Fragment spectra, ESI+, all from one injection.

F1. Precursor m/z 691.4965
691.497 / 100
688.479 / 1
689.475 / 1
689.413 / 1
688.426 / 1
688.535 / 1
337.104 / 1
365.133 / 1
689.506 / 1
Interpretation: Ion formula probably C35H72NaO11+. Another ion of the same compound would help confirm this. Elutes at 326 s.

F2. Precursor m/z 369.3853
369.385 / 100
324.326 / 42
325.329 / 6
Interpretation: [M+H]+ of C23H48N2O; a weak lead is Stearamidopropyl dimethylamine, CCCCCCCCCCCCCCCCCC(=O)NCCCN(C)C or something close to it. Class: Fatty Acyls. Elutes at 334 s.
Assigned peaks: 324.326 C21H42NO+ (C2H7N lost); 369.385 precursor
Candidates for C23H48N2O [M+H]+, with the chance of each: 0.48 Stearamidopropyl dimethylamine, CCCCCCCCCCCCCCCCCC(=O)NCCCN(C)C; 0.52 something else

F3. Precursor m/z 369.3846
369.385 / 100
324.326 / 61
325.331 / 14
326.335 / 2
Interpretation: Ion formula probably C23H49N2O+. A better scan would help confirm this. Elutes at 334 s.
Assigned peaks: 324.326 C21H42NO+ (C2H7N lost); 369.385 precursor
Candidates for C23H48N2O [M+H]+, with the chance of each: 0.20 Stearamidopropyl dimethylamine, CCCCCCCCCCCCCCCCCC(=O)NCCCN(C)C; 0.09 N-[3-(dimethylamino)propyl]-16-methylheptadecanamide, CC(C)CCCCCCCCCCCCCCC(=O)NCCCN(C)C; 0.71 something else

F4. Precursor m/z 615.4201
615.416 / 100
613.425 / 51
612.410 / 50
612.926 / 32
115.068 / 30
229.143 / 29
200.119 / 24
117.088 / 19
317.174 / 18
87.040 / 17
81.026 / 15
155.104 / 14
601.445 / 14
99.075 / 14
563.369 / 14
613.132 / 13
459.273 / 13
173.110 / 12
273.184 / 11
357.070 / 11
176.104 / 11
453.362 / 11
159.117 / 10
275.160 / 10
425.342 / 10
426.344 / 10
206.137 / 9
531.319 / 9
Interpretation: Losses from the precursor: C6H10O5 to 453.362. By mass alone: 159.117 C12H15+. Elutes at 337 s.

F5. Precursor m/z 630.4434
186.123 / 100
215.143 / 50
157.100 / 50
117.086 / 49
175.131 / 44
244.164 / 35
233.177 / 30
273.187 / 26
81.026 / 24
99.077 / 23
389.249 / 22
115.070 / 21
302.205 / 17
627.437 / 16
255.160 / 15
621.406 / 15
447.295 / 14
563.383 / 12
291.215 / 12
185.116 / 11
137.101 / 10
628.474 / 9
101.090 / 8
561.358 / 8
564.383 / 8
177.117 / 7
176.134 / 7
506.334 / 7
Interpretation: Ion formula probably C36H60N3O6+. This spectrum alone may not be enough to confirm it. Elutes at 334 s.
Assigned peaks: 157.100 C12H13+; 185.116 C10H17O3+; 186.123 C8H16N3O2+; 215.143 C15H19O+; 244.164 C11H22N3O3+; 291.215 C15H31O5+; 302.205 C14H28N3O4+; 563.383 C35H51N2O4+ (CH9NO2 lost); 564.383 C34H50N3O4+ (C2H10O2 lost)

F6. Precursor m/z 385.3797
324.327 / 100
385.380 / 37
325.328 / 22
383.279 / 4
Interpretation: Ion C23H49N2O2+, likely [M+H]+ of C23H48N2O2; structure open. A better scan would help confirm this. Elutes at 323 s.
Assigned peaks: 324.327 C21H42NO+ (C2H7NO lost); 385.380 precursor
Candidates for C23H48N2O2 [M+H]+, with the chance of each: 0.31 N,N-dimethyl-3-(octadecanoylamino)propan-1-amine oxide, CCCCCCCCCCCCCCCCCC(=O)NCCC[N+](C)(C)[O-]; 0.69 something else

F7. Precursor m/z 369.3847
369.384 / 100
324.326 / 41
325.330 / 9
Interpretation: [M+H]+ of C23H48N2O; a weak lead is Stearamidopropyl dimethylamine, CCCCCCCCCCCCCCCCCC(=O)NCCCN(C)C or something close to it. Class: Fatty Acyls. Elutes at 336 s.
Assigned peaks: 324.326 C21H42NO+ (C2H7N lost); 369.384 precursor
Candidates for C23H48N2O [M+H]+, with the chance of each: 0.48 Stearamidopropyl dimethylamine, CCCCCCCCCCCCCCCCCC(=O)NCCCN(C)C; 0.52 something else

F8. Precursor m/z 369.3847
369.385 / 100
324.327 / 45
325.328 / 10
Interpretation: [M+H]+ of C23H48N2O; a weak lead is Stearamidopropyl dimethylamine, CCCCCCCCCCCCCCCCCC(=O)NCCCN(C)C or something close to it. Class: Fatty Acyls. Elutes at 335 s.
Assigned peaks: 324.327 C21H42NO+ (C2H7N lost); 369.385 precursor
Candidates for C23H48N2O [M+H]+, with the chance of each: 0.48 Stearamidopropyl dimethylamine, CCCCCCCCCCCCCCCCCC(=O)NCCCN(C)C; 0.52 something else

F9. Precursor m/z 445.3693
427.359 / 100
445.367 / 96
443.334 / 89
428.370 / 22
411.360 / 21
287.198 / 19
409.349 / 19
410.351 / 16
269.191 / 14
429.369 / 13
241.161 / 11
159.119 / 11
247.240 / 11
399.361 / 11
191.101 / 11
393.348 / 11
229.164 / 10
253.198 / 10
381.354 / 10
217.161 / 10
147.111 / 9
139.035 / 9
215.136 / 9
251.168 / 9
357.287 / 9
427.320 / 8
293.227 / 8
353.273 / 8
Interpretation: Ion formula C29H49O3+; adduct and structure open. A better scan would help confirm this. Elutes at 335 s.

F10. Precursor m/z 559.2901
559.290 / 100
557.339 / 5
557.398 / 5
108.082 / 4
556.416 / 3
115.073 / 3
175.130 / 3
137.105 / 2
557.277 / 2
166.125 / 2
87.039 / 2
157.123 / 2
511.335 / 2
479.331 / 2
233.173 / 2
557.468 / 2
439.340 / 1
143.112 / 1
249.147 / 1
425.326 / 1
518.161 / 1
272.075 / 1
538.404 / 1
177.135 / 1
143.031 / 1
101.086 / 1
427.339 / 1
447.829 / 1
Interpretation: Losses from the precursor: SO3 to 479.331. By mass alone: 157.123 C9H17O2+. Elutes at 321 s.

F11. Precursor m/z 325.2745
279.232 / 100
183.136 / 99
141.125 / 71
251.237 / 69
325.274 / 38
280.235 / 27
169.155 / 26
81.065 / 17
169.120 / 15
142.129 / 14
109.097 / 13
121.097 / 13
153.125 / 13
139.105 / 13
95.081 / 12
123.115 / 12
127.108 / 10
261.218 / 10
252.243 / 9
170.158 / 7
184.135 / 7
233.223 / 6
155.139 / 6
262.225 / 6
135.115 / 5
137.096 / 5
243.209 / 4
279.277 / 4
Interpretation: Tentatively the lipid FA 18:2;O ethyl ester (C20H36O3, [M+H]+). Elutes at 322 s.
Assigned peaks: 123.115 C9H15+; 135.115 C10H15+; 137.096 C9H13O+; 153.125 C10H17O+; 169.120 C10H17O2+; 183.136 C11H19O2+; 233.223 C17H29+ (C3H8O3 lost); 243.209 C18H27+ (C2H10O3 lost); 251.237 C17H31O+ (C3H6O2 lost); 261.218 C18H29O+ (C2H8O2 lost); 279.232 C18H31O2+ (C2H6O lost); 325.274 precursor

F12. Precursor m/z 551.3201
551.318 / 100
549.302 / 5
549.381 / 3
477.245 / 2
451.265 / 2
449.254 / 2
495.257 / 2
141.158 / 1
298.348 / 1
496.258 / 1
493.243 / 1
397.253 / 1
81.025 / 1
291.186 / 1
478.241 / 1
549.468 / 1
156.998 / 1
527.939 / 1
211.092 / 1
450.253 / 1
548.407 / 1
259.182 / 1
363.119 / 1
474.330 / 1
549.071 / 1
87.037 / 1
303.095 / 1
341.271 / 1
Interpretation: Losses from the precursor: C4H8 to 495.257. Elutes at 323 s.

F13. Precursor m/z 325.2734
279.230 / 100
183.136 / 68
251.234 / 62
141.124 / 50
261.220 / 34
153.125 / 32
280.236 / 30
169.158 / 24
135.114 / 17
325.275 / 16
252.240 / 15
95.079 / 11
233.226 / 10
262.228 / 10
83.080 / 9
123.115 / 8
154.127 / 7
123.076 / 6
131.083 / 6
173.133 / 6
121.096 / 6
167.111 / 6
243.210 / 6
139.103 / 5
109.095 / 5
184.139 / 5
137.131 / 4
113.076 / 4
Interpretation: Ion C20H37O3+, likely [M+H]+ of C20H36O3; structure open. Elutes at 323 s.
Assigned peaks: 123.115 C9H15+; 137.131 C10H17+; 169.158 C11H21O+; 173.133 C13H17+; 183.136 C11H19O2+; 233.226 C17H29+ (C3H8O3 lost); 243.210 C18H27+ (C2H10O3 lost); 251.234 C17H31O+ (C3H6O2 lost); 261.220 C18H29O+ (C2H8O2 lost); 279.230 C18H31O2+ (C2H6O lost); 325.275 precursor

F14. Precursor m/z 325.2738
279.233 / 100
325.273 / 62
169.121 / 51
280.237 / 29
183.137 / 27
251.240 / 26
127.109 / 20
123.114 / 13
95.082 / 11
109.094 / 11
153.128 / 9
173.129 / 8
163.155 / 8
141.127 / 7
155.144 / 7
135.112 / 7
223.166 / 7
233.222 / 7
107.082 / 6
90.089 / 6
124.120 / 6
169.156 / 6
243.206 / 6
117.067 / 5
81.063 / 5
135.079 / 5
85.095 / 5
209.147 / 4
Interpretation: Tentatively the lipid FA 18:2;O ethyl ester (C20H36O3, [M+H]+). Elutes at 322 s.
Assigned peaks: 135.079 C9H11O+; 141.127 C9H17O+; 153.128 C10H17O+; 169.121 C10H17O2+; 169.156 C11H21O+; 183.137 C11H19O2+; 223.166 C14H23O2+; 279.233 C18H31O2+ (C2H6O lost); 325.273 precursor

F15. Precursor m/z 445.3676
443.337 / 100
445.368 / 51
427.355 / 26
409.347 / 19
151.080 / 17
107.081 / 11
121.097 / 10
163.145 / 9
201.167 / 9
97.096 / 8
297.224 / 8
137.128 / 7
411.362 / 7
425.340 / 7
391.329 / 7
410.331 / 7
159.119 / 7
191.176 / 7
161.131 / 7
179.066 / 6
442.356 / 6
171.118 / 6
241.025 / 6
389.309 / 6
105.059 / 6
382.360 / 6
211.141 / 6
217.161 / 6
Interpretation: Ion formula probably C29H49O3+. Elutes at 336 s.

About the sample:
Organism or sample type: Homo sapiens
Instrument: maXis
Run details: material: skin; clinical group: healthy
Dataset: DrugMetabolism
